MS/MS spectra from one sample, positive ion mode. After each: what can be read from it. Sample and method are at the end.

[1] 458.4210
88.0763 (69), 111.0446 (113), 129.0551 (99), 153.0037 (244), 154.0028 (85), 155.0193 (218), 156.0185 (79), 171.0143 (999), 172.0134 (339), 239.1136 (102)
Ion formula C27H56NO4+; adduct and structure open. This ion alone may not settle the call. Much of the strong signal is not assigned to this ion. Eluted at 1204 s.

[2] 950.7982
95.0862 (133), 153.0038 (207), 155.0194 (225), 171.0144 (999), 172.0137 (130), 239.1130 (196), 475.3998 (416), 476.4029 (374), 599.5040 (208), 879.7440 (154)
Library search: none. No confident formula. Small ions: 95.0862 C7H11+. Eluted at 1205 s.

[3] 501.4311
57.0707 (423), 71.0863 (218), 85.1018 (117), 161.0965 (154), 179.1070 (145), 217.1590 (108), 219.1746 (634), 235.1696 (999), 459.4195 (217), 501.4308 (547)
Tentative composition C33H57O3+. (p = 0.59). Eluted at 1206 s.
Peak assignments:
m/z 57.0707 C4H9+
m/z 71.0863 C5H11+
m/z 85.1018 C6H13+
m/z 161.0965 C11H13O+
m/z 179.1070 C11H15O2+
m/z 217.1590 C15H21O+
m/z 219.1746 C15H23O+
m/z 235.1696 C15H23O2+
m/z 501.4308 C33H57O3+ (precursor)

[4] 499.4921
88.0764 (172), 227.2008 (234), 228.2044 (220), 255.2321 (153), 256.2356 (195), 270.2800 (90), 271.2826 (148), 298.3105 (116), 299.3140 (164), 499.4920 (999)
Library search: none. No confident formula. Small ions: 88.0764 C4H10NO+. Eluted at 1206 s.

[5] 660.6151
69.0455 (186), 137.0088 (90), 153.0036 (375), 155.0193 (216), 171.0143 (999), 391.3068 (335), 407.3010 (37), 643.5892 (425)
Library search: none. No confident formula. Precursor loses NH3 to 643.5892. Small ions: 69.0455 C3H5N2+. Eluted at 1207 s.

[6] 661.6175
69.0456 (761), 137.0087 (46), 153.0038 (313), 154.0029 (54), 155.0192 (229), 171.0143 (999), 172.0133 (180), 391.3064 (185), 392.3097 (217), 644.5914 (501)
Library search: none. No confident formula. Precursor loses NH3 to 644.5914. Small ions: 69.0456 C3H5N2+. Eluted at 1207 s.

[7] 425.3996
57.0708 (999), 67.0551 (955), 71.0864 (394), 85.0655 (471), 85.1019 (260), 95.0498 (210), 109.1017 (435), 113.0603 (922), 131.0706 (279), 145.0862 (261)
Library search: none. No confident formula. Small ions: 131.0706 C6H11O3+, 113.0603 C6H9O2+, 109.1017 C8H13+, 95.0498 C6H7O+, 85.1019 C6H13+, 85.0655 C5H9O+, 71.0864 C5H11+, 67.0551 C5H7+. Eluted at 1208 s.

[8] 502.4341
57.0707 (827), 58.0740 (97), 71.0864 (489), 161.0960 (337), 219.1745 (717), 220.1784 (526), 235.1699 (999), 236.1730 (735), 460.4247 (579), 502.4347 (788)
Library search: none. No confident formula. Precursor loses C2H2O to 460.4247. Small ions: 71.0864 C5H11+, 57.0707 C4H9+. Eluted at 1208 s.

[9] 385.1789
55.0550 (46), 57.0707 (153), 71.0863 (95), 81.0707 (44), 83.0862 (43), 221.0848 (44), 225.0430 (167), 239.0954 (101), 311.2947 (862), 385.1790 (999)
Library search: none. No confident formula. Small ions: 81.0707 C6H9+, 71.0863 C5H11+, 57.0707 C4H9+, 55.0550 C4H7+. Eluted at 1208 s.

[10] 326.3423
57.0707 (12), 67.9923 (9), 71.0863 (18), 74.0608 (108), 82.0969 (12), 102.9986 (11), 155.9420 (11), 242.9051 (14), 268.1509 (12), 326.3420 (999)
Tentative composition C21H44NO+. (p = 0.84). Eluted at 1208 s.
Peak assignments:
m/z 57.0707 C4H9+
m/z 71.0863 C5H11+
m/z 74.0608 C3H8NO+
m/z 326.3420 C21H44NO+ (precursor)

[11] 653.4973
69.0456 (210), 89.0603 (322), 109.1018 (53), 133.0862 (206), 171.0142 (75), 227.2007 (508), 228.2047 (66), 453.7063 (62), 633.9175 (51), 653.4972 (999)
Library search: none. No confident formula. Small ions: 109.1018 C8H13+, 89.0603 C4H9O2+, 69.0456 C3H5N2+. Eluted at 1209 s.

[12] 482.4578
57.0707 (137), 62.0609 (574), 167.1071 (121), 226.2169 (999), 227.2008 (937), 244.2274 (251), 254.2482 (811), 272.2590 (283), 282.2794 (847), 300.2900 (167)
Tentative composition C30H60NO3+. This spectrum alone may not be enough to confirm it. (p = 0.81). Eluted at 1211 s.
Candidates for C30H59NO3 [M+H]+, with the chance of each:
CCCCCCCCCCCCCCCC(=O)OCCNC(=O)CCCCCCCCCCC (in silico), p=12%
not listed, p=88%
Peak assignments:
m/z 57.0707 C4H9+
m/z 62.0609 C2H8NO+
m/z 167.1071 C10H15O2+
m/z 226.2169 C14H28NO+
m/z 227.2008 C14H27O2+
m/z 244.2274 C14H30NO2+
m/z 254.2482 C16H32NO+
m/z 272.2590 C16H34NO2+
m/z 282.2794 C18H36NO+
m/z 300.2900 C18H38NO2+

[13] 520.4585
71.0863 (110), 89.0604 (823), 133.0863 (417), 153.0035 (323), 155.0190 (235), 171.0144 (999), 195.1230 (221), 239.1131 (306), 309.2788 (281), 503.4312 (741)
Tentative composition C29H62NO6+. (p = 0.59). Eluted at 1212 s.
Peak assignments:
m/z 71.0863 C5H11+
m/z 195.1230 C8H19O5+
m/z 503.4312 C29H59O6+

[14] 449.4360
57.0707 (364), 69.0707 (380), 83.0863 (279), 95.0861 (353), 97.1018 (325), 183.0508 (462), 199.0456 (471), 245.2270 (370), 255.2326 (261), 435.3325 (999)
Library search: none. No confident formula. Small ions: 97.1018 C7H13+, 95.0861 C7H11+, 83.0863 C6H11+, 69.0707 C5H9+, 57.0707 C4H9+. Eluted at 1214 s.

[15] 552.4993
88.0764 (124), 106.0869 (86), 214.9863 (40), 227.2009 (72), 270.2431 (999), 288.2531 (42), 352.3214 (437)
Ion C34H66NO4+, likely [M+H]+ of C34H65NO4; structure open. Class: Fatty Acyls. (p = 0.88). Eluted at 1215 s.
Candidates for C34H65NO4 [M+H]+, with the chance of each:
CCCCCCCCC=CCCCCCCCC(=O)OCCN(CCO)C(=O)CCCCCCCCCCC (in silico), p=19%
CCCCCCCCC=CCCCCCCCC(=O)N(CCO)CCOC(=O)CCCCCCCCCCC (in silico), p=3%
not listed, p=78%
Peak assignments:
m/z 88.0764 C4H10NO+
m/z 106.0869 C4H12NO2+
m/z 227.2009 C14H27O2+
m/z 270.2431 C16H32NO2+
m/z 352.3214 C22H42NO2+

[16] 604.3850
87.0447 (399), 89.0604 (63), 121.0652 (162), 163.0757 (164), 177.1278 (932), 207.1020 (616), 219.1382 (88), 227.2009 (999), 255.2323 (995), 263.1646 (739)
[M+NH4]+ of C34H50O8; best candidate, uncertain: Cc1cc(CCC(=O)OCCOCCOCCOC(=O)CCc2cc(C)c(O)c(C(C)(C)C)c2)cc(C(C)(C)C)c1O. Class: Benzene and substituted derivatives. (p = 0.68). Eluted at 1216 s.
Candidates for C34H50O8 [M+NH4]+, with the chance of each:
Cc1cc(CCC(=O)OCCOCCOCCOC(=O)CCc2cc(C)c(O)c(C(C)(C)C)c2)cc(C(C)(C)C)c1O, p=68%
not listed, p=32%
Peak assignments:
m/z 87.0447 C4H7O2+
m/z 121.0652 C8H9O+
m/z 163.0757 C10H11O2+
m/z 177.1278 C12H17O+
m/z 207.1020 C12H15O3+
m/z 219.1382 C14H19O2+
m/z 227.2009 C14H27O2+
m/z 255.2323 C16H31O2+
m/z 263.1646 C16H23O3+

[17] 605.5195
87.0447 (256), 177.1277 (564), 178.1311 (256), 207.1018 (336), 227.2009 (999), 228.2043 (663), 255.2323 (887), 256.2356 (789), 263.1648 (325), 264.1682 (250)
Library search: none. No confident formula. Small ions: 87.0447 C4H7O2+. Eluted at 1216 s.

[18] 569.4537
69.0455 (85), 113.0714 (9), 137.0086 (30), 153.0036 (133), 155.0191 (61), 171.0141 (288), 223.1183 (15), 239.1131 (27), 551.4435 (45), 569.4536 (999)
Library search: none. No confident formula. Precursor loses H2O to 551.4435. Small ions: 69.0455 C3H5N2+. Eluted at 1217 s.

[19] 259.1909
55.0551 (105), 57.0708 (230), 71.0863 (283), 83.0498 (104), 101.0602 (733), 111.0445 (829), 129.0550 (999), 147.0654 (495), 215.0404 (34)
[M+H]+ of C14H26O4; probably Mono(2-ethylhexyl) adipate, CCCCC(CC)COC(=O)CCCCC(=O)O or a near isomer. Class: Fatty Acyls. (p = 0.83). Eluted at 1217 s.
Candidates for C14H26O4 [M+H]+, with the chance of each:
Mono(2-ethylhexyl) adipate, CCCCC(CC)COC(=O)CCCCC(=O)O, p=23%
Diisobutyl adipate, CC(C)COC(=O)CCCCC(=O)OCC(C)C, p=4%
not listed, p=73%
Peak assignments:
m/z 55.0551 C4H7+
m/z 57.0708 C4H9+
m/z 71.0863 C5H11+
m/z 83.0498 C5H7O+
m/z 101.0602 C5H9O2+
m/z 111.0445 C6H7O2+
m/z 129.0550 C6H9O3+
m/z 147.0654 C6H11O4+

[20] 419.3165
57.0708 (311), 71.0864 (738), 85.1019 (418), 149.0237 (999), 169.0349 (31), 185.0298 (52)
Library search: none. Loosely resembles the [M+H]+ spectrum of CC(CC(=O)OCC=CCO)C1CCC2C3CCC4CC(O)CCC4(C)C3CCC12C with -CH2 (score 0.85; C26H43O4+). Candidate ion formulas, none certain: C26H43O4+, score 0.88. If right, neutral C26H42O4, [M+H]+. Under C26H43O4+: fragments: 149.0237 C8H5O3+, 85.1019 C6H13+, 71.0864 C5H11+, 57.0708 C4H9+. Eluted at 1218 s.

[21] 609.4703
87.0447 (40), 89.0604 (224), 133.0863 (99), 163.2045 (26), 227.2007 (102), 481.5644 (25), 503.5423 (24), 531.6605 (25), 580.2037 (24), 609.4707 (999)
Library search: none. Candidate ion formulas, none certain: C31H65N2O9+, score 0.11. Small ions: 133.0863 C6H13O3+, 89.0604 C4H9O2+, 87.0447 C4H7O2+. Eluted at 1219 s.

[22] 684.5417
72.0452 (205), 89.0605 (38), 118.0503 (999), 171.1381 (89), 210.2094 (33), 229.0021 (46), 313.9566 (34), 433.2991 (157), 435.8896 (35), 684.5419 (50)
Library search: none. No confident formula. Small ions: 118.0503 C4H8NO3+, 72.0452 C3H6NO+. Eluted at 1219 s.

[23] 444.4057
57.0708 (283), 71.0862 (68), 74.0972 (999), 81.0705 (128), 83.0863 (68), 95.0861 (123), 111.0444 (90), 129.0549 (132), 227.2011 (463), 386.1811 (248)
Tentative composition C26H54NO4+. (p = 0.87). Eluted at 1220 s.
Peak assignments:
m/z 57.0708 C4H9+
m/z 71.0862 C5H11+
m/z 81.0705 C6H9+
m/z 83.0863 C6H11+
m/z 95.0861 C7H11+
m/z 111.0444 C6H7O2+
m/z 129.0549 C6H9O3+
m/z 227.2011 C14H27O2+

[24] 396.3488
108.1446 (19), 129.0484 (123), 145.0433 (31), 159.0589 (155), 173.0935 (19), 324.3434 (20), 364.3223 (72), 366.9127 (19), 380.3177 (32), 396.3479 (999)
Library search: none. No confident formula. Precursor loses CH4O to 364.3223. Eluted at 1222 s.

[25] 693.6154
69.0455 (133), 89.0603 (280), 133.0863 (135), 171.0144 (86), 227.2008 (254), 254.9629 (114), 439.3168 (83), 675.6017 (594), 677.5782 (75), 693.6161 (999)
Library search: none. No confident formula. Small ions: 133.0863 C6H13O3+, 89.0603 C4H9O2+, 69.0455 C3H5N2+. Eluted at 1223 s.

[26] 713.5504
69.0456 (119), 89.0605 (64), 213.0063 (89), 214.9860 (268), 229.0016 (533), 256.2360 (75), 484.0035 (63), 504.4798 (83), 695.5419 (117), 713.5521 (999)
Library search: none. No confident formula. Precursor loses H2O to 695.5419. Small ions: 89.0605 C4H9O2+, 69.0456 C3H5N2+. Eluted at 1223 s.

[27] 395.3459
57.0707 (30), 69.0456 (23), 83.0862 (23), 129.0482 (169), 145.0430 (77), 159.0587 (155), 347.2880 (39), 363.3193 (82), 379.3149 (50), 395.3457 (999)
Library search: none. No confident formula. Small ions: 83.0862 C6H11+, 69.0456 C3H5N2+, 57.0707 C4H9+. Eluted at 1224 s.

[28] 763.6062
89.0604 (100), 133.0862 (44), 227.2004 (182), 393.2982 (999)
[2M+Na]+ of C22H42O4, probably Di(2-ethylhexyl) adipate, CCCCC(CC)COC(=O)CCCCC(=O)OCC(CC)CCCC. Class: Fatty Acyls. This ion alone may not settle the call. (p = 0.83). Eluted at 1224 s.
Peak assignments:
m/z 393.2982 C22H42NaO4+

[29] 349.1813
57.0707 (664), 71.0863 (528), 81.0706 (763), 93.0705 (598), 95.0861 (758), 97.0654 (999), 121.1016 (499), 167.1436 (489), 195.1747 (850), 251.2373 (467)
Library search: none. Candidate ion formulas, none certain: C23H25O3+, score 0.41; C18H30NaO3S+, score 0.28. Small ions: 167.1436 C11H19O+, 121.1016 C9H13+, 97.0654 C6H9O+, 95.0861 C7H11+, 93.0705 C7H9+, 81.0706 C6H9+, 71.0863 C5H11+, 57.0707 C4H9+. Eluted at 1224 s.

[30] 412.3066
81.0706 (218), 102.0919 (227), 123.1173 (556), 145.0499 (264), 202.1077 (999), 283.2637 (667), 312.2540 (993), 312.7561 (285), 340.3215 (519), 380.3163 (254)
Tentative composition C23H42NO5+. (p = 0.61). Eluted at 1225 s.
Peak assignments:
m/z 81.0706 C6H9+
m/z 102.0919 C5H12NO+
m/z 123.1173 C9H15+
m/z 145.0499 C6H9O4+
m/z 202.1077 C9H16NO4+
m/z 283.2637 C18H35O2+
m/z 312.2540 C18H34NO3+
m/z 340.3215 C21H42NO2+

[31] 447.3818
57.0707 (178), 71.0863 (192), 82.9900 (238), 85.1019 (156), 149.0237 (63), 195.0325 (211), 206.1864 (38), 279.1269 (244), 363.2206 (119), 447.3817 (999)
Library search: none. No confident formula. Small ions: 85.1019 C6H13+, 71.0863 C5H11+, 57.0707 C4H9+. Eluted at 1225 s.

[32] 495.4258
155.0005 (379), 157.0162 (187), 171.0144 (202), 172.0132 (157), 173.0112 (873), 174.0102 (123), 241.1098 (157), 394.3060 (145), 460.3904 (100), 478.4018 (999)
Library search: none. No confident formula. Precursor loses NH3 to 478.4018, H2O + NH3 to 460.3904. Eluted at 1226 s.

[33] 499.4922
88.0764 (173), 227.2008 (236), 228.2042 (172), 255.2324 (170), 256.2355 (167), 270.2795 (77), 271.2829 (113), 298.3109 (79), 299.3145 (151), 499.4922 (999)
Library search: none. No confident formula. Small ions: 88.0764 C4H10NO+. Eluted at 1227 s.

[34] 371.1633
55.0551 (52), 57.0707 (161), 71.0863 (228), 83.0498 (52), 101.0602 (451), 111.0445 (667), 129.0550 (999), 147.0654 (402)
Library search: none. Candidate ion formulas, none certain: C18H28O6P+, score 0.18. Small ions: 129.0550 C6H9O3+, 111.0445 C6H7O2+, 101.0602 C5H9O2+, 83.0498 C5H7O+, 71.0863 C5H11+, 57.0707 C4H9+, 55.0551 C4H7+. Eluted at 1228 s.

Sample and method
Instrument: Q Exactive
Run type: blank
Title: Tiny Earth JGI strains Batch 1
MassIVE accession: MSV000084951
